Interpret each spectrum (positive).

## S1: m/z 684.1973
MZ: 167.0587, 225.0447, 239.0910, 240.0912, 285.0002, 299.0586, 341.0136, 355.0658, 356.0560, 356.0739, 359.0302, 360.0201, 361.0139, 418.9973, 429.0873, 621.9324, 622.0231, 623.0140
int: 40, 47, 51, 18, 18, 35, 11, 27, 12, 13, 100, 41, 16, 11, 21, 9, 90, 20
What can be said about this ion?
Likely siloxane background ion. This scan alone may not settle the call. Retention time: 7 s.

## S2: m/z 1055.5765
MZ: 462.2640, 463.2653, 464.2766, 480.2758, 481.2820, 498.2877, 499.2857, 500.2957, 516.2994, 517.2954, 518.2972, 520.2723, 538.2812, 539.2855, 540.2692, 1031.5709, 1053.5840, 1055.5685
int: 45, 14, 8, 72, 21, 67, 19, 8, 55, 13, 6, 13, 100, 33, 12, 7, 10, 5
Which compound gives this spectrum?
The ion is C52H90N2NaO14S2+. What was isolated is the M+2 isotope of that ion. Retention time: 257 s.

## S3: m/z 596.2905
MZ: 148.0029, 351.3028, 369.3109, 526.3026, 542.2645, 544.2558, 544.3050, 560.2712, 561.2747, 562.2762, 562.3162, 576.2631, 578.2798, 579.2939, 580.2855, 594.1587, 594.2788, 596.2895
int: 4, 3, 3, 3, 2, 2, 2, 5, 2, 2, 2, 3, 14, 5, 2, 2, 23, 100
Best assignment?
Mass differences fit H2O to 578.2798, 2 H2O to 560.2712. Retention time: 296 s.

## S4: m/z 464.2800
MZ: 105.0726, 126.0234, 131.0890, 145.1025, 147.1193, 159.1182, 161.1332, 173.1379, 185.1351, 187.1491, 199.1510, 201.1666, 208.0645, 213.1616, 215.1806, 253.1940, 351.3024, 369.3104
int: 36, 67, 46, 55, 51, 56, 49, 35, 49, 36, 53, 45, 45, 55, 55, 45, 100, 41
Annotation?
The ion is C26H42NO4S+. This scan alone may not settle the call. Retention time: 311 s.
Assigned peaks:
253.1940 C19H25+
215.1806 C16H23+
208.0645 C7H14NO4S+
201.1666 C12H25S+
199.1510 C12H23S+
187.1491 C14H19+
185.1351 C11H21S+
173.1379 C10H21S+
161.1332 C12H17+
159.1182 C12H15+
147.1193 C8H19S+
145.1025 C11H13+
131.0890 C7H15S+
126.0234 C2H8NO3S+
105.0726 C5H13S+

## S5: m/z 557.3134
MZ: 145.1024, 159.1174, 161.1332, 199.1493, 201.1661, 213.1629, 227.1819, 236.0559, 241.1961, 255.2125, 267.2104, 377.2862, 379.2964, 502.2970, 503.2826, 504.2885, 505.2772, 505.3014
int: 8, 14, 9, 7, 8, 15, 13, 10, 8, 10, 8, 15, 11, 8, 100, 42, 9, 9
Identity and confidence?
Best ion formula, uncertain: C27H50NaO8S+. Another ion of the same compound would help confirm this. Retention time: 312 s.
Assigned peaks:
505.2772 C23H46NaO8S+ (C4H4 lost)
241.1961 C18H25+
199.1493 C15H19+
161.1332 C12H17+
159.1174 C12H15+
145.1024 C11H13+

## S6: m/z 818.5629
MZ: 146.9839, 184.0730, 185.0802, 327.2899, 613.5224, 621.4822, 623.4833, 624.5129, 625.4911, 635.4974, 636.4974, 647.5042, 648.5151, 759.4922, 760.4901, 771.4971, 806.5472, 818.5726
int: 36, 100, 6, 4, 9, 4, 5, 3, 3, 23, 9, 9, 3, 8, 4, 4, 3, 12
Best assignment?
Best ion formula, uncertain: C45H82NNaO8P+. Class: Glycerophospholipids. Retention time: 403 s.
Assigned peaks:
818.5726 C45H82NNaO8P+ (precursor)
760.4901 C41H72NNaO8P+ (C4H10 lost)
759.4922 C42H73NaO8P+ (C3H9N lost)
146.9839 C4H4O4P+

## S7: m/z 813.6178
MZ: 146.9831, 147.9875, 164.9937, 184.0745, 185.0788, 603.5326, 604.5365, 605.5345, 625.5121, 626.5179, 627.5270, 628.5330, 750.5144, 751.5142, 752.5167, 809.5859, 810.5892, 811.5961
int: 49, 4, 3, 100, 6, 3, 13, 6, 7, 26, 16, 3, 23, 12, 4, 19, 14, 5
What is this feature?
Best ion formula, uncertain: C45H86N2O8P+. Another ion of the same compound would help confirm this. Retention time: 590 s.
Assigned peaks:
626.5179 C33H73NO7P+
146.9831 C4H4O4P+

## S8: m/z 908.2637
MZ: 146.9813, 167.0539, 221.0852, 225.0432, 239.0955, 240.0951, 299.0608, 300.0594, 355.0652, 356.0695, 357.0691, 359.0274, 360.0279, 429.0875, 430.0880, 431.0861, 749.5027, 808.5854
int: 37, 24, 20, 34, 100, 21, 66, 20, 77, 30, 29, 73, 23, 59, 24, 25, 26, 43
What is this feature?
Likely siloxane background ion. Retention time: 692 s.

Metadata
Source given for the study: animalia
Instrument: maXis
Preparation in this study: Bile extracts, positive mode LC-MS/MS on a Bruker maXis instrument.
Method: positive mode LC-MS/MS, maXis
Material: bile
Project: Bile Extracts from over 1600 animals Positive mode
